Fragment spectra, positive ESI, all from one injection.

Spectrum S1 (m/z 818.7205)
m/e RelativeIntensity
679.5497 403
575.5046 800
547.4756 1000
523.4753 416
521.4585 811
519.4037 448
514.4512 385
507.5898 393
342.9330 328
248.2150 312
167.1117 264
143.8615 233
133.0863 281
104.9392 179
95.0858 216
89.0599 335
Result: Tentative composition C49H97NNaO6+. This ion alone may not settle the call. RT 12.6 min. Energy setting: 35.

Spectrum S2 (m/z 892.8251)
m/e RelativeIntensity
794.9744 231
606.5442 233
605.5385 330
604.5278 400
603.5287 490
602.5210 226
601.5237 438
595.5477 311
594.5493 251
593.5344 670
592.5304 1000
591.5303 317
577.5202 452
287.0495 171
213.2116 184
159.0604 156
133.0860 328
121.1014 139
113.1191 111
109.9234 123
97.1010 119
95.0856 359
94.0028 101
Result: The ion is C56H108NO6+. The selected precursor is its M+2 isotope peak. RT 12.6 min. Energy setting: 35.

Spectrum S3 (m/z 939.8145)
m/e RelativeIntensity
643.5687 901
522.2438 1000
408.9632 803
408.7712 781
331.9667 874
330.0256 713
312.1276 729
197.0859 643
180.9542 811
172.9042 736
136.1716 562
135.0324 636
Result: The ion is C59H107N2O6+. This ion alone may not settle the call. Some main peaks are unassigned, so the spectrum may be mixed. RT 12.7 min. Energy setting: 35.

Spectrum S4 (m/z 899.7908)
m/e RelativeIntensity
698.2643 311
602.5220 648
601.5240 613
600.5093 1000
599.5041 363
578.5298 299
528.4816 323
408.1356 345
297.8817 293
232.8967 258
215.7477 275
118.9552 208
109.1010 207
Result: The ion is C57H104NO6+. The selected precursor is its M+1 isotope peak. RT 12.8 min. Energy setting: 35.

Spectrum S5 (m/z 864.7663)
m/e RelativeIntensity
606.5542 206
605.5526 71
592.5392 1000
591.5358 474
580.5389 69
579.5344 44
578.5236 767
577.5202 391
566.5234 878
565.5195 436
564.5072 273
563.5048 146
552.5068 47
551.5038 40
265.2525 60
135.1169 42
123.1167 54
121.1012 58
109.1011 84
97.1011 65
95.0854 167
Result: Tentative composition C53H102NO7+. A better scan would help confirm this. RT 13.2 min. Energy setting: 35.

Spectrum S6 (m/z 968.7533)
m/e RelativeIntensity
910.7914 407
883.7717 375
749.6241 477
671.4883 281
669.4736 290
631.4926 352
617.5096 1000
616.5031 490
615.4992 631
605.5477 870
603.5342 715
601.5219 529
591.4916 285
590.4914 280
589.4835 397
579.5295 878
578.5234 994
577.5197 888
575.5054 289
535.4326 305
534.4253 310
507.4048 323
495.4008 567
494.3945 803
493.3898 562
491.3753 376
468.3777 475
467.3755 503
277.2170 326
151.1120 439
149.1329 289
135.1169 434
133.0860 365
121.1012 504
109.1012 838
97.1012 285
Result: Small ions: 151.1120 C10H15O+, 149.1329 C11H17+, 133.0860 C6H13O3+, 109.1012 C8H13+, 97.1012 C7H13+. Possible markers: 133.0860 (polyethylene glycol unit). Formula: undetermined. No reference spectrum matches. RT 13.3 min. Energy setting: 35.

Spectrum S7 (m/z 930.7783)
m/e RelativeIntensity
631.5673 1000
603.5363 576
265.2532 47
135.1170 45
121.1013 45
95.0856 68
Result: Tentative composition C57H104NO8+. The spectrum may be mixed. RT 13.3 min. Energy setting: 35.
Assigned peaks: m/z 631.5673 C41H75O4+; m/z 603.5363 C39H71O4+; m/z 265.2532 C18H33O+; m/z 95.0856 C7H11+

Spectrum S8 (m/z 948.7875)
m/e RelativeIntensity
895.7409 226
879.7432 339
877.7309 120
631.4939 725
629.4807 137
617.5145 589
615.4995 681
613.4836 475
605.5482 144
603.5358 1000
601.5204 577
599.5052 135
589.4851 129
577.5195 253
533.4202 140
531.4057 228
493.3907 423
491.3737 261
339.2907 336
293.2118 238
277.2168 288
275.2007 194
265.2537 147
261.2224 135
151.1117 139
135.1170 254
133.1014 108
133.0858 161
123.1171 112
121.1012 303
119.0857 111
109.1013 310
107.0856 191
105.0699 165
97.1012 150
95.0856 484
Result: Tentative composition C57H106NO9+. RT 13.3 min. Energy setting: 35.
Assigned peaks: m/z 895.7409 C57H99O7+; m/z 877.7309 C57H97O6+; m/z 631.4939 C39H67O6+; m/z 617.5145 C39H69O5+; m/z 615.4995 C39H67O5+; m/z 605.5482 C39H73O4+; m/z 603.5358 C39H71O4+; m/z 601.5204 C39H69O4+; m/z 599.5052 C39H67O4+; m/z 589.4851 C37H65O5+; m/z 577.5195 C37H69O4+; m/z 533.4202 C33H57O5+; m/z 531.4057 C33H55O5+; m/z 493.3907 C30H53O5+; m/z 491.3737 C30H51O5+; m/z 339.2907 C21H39O3+; m/z 293.2118 C18H29O3+; m/z 277.2168 C18H29O2+; m/z 275.2007 C18H27O2+; m/z 265.2537 C18H33O+; m/z 261.2224 C18H29O+; m/z 151.1117 C10H15O+; m/z 133.1014 C10H13+; m/z 123.1171 C9H15+; m/z 119.0857 C9H11+; m/z 109.1013 C8H13+; m/z 107.0856 C8H11+; m/z 105.0699 C8H9+; m/z 97.1012 C7H13+; m/z 95.0856 C7H11+

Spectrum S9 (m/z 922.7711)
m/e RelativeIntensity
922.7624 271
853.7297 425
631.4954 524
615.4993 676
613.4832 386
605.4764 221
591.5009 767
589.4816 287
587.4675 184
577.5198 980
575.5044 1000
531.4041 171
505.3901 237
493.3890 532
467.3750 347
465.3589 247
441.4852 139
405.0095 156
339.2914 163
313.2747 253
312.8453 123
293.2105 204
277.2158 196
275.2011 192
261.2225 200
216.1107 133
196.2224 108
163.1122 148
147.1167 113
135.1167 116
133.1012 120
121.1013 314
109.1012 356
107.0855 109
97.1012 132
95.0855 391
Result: Tentative composition C55H104NO9+. RT 13.3 min. Energy setting: 35.
Assigned peaks: m/z 922.7624 precursor; m/z 605.4764 C37H65O6+; m/z 591.5009 C37H67O5+; m/z 589.4816 C37H65O5+; m/z 577.5198 C37H69O4+; m/z 575.5044 C37H67O4+; m/z 505.3901 C31H53O5+; m/z 493.3890 C30H53O5+; m/z 467.3750 C28H51O5+; m/z 465.3589 C28H49O5+; m/z 339.2914 C24H37N+•; m/z 313.2747 C19H37O3+; m/z 293.2105 C18H29O3+; m/z 277.2158 C18H29O2+; m/z 275.2011 C18H27O2+; m/z 261.2225 C18H29O+; m/z 163.1122 C11H15O+; m/z 147.1167 C11H15+; m/z 133.1012 C10H13+; m/z 109.1012 C8H13+; m/z 107.0855 C8H11+; m/z 97.1012 C7H13+; m/z 95.0855 C7H11+

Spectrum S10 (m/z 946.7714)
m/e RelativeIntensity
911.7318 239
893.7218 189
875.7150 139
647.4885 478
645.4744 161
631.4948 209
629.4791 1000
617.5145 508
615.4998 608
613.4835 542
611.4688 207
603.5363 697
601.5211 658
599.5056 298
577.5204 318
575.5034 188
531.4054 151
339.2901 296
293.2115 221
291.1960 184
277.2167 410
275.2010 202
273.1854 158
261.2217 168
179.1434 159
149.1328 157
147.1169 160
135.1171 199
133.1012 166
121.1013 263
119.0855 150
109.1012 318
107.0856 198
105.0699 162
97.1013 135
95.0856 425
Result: Tentative composition C57H104NO9+. The spectrum may be mixed. RT 13.4 min. Energy setting: 35.
Assigned peaks: m/z 911.7318 C57H99O8+; m/z 893.7218 C57H97O7+; m/z 875.7150 C57H95O6+; m/z 647.4885 C39H67O7+; m/z 645.4744 C39H65O7+; m/z 631.4948 C39H67O6+; m/z 629.4791 C39H65O6+; m/z 617.5145 C39H69O5+; m/z 615.4998 C39H67O5+; m/z 613.4835 C39H65O5+; m/z 603.5363 C39H71O4+; m/z 601.5211 C39H69O4+; m/z 599.5056 C39H67O4+; m/z 577.5204 C37H69O4+; m/z 575.5034 C37H67O4+; m/z 531.4054 C33H55O5+; m/z 339.2901 C21H39O3+; m/z 293.2115 C18H29O3+; m/z 291.1960 C18H27O3+; m/z 277.2167 C18H29O2+; m/z 275.2010 C18H27O2+; m/z 273.1854 C18H25O2+; m/z 261.2217 C18H29O+; m/z 179.1434 C12H19O+; m/z 149.1328 C11H17+; m/z 147.1169 C11H15+; m/z 133.1012 C10H13+; m/z 119.0855 C9H11+; m/z 109.1012 C8H13+; m/z 107.0856 C8H11+; m/z 105.0699 C8H9+; m/z 97.1013 C7H13+; m/z 95.0856 C7H11+

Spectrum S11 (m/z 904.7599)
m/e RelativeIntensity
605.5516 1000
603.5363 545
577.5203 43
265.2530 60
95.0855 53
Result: Tentative composition C55H102NO8+. This ion alone may not settle the call. (p = 0.67) The spectrum may be mixed. RT 13.4 min. Energy setting: 35.
Assigned peaks: m/z 605.5516 C39H73O4+; m/z 603.5363 C39H71O4+; m/z 577.5203 C37H69O4+; m/z 265.2530 C18H33O+; m/z 95.0855 C7H11+

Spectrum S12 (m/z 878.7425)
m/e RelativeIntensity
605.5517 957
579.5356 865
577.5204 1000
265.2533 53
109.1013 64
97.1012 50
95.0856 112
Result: Small ions: 109.1013 C8H13+, 95.0856 C7H11+. Formula: undetermined. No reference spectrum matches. The spectrum may be mixed. RT 13.4 min. Energy setting: 35.

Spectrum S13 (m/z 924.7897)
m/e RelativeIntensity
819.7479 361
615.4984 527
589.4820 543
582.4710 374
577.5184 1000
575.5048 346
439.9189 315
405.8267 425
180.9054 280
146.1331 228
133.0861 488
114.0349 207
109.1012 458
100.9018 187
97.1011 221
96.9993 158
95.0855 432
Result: Small ions: 133.0861 C6H13O3+, 109.1012 C8H13+, 97.1011 C7H13+, 95.0855 C7H11+. Possible markers: 133.0861 (polyethylene glycol unit). Formula: undetermined. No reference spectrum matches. RT 13.4 min. Energy setting: 35.

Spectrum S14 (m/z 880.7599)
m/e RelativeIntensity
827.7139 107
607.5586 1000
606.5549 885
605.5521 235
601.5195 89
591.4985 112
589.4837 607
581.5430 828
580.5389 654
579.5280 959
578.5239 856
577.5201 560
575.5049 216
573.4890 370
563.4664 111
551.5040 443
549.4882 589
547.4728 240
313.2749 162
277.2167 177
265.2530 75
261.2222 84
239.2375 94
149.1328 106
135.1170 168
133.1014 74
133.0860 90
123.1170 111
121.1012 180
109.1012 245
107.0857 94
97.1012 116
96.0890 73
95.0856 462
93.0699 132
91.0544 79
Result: Tentative composition C53H102NO8+. The call may need more than this one scan. The spectrum may be mixed. RT 13.4 min. Energy setting: 35.

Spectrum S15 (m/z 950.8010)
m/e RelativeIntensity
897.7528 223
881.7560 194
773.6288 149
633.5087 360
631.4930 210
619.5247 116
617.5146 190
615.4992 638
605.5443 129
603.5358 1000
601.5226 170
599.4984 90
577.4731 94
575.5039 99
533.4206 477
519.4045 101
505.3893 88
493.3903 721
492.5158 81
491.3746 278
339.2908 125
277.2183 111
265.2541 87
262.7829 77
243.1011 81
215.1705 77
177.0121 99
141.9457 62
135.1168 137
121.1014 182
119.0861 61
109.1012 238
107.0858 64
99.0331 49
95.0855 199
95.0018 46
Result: Tentative composition C57H108NO9+. RT 13.4 min. Energy setting: 35.
Assigned peaks: m/z 897.7528 C57H101O7+; m/z 633.5087 C39H69O6+; m/z 617.5146 C39H69O5+; m/z 603.5358 C39H71O4+; m/z 575.5039 C37H67O4+; m/z 533.4206 C33H57O5+; m/z 519.4045 C32H55O5+; m/z 505.3893 C31H53O5+; m/z 493.3903 C30H53O5+; m/z 492.5158 C33H66NO+; m/z 491.3746 C30H51O5+; m/z 339.2908 C21H39O3+; m/z 243.1011 C15H15O3+; m/z 119.0861 C9H11+; m/z 109.1012 C8H13+; m/z 107.0858 C8H11+; m/z 95.0855 C7H11+

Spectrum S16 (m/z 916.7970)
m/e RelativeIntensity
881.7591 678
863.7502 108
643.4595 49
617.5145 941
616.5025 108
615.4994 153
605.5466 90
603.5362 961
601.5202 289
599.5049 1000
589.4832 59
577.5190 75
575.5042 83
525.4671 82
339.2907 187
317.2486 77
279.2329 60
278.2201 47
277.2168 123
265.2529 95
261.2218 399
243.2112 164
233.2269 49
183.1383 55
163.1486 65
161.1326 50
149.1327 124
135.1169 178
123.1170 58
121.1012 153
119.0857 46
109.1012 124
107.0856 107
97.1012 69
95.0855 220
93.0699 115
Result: Tentative composition C57H106NO7+. RT 13.4 min. Energy setting: 35.
Assigned peaks: m/z 881.7591 C57H101O6+; m/z 863.7502 C57H99O5+; m/z 617.5145 C39H69O5+; m/z 615.4994 C39H67O5+; m/z 603.5362 C39H71O4+; m/z 601.5202 C39H69O4+; m/z 599.5049 C39H67O4+; m/z 589.4832 C37H65O5+; m/z 577.5190 C37H69O4+; m/z 575.5042 C37H67O4+; m/z 525.4671 C36H61O2+; m/z 339.2907 C21H39O3+; m/z 317.2486 C21H33O2+; m/z 279.2329 C18H31O2+; m/z 277.2168 C18H29O2+; m/z 265.2529 C18H33O+; m/z 261.2218 C18H29O+; m/z 243.2112 C18H27+; m/z 233.2269 C17H29+; m/z 183.1383 C11H19O2+; m/z 163.1486 C12H19+; m/z 161.1326 C12H17+; m/z 149.1327 C11H17+; m/z 123.1170 C9H15+; m/z 119.0857 C9H11+; m/z 109.1012 C8H13+; m/z 107.0856 C8H11+; m/z 97.1012 C7H13+; m/z 95.0855 C7H11+; m/z 93.0699 C7H9+

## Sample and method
Species: Homo sapiens
Instrument: Obitrap ID-X Tribrid
Time: 2-10 days (fresh, pre-placement)
Material: tibial bone
Clinical group: deceased body donor
Decomposition stage: Fresh
Method: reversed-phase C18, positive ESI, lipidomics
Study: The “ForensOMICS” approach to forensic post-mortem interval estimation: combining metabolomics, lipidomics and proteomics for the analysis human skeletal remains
